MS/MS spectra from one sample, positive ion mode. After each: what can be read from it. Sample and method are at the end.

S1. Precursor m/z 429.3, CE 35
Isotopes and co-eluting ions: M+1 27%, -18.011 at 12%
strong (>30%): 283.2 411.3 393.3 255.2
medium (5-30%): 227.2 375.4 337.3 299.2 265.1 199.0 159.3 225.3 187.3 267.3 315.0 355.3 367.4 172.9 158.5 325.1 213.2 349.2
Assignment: Best ion formula, uncertain: C24H38NaO5+. This spectrum alone may not be enough to confirm it. It comes off at 58.7 min.

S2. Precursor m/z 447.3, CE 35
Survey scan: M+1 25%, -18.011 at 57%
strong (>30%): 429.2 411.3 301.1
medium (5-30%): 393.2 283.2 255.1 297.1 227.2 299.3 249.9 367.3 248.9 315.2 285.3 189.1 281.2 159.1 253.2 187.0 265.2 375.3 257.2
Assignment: Best ion formula, uncertain: C26H39O6+. This spectrum alone may not be enough to confirm it. It comes off at 58.8 min.

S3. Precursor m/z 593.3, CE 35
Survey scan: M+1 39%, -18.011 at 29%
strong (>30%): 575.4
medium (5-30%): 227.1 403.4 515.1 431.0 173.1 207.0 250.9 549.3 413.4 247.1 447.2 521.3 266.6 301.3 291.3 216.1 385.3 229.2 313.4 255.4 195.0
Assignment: Best ion formula, uncertain: C32H49O10+. This spectrum alone may not be enough to confirm it. It comes off at 58.8 min.

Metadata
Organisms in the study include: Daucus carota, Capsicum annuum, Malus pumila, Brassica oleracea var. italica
Mass spectrometer: LTQ-FT (Thermo Fisher Scientific)
This injection: tissue: fruit; isolate: KDRI2022_SE62_KP008; organism: Capsicum annuum
Data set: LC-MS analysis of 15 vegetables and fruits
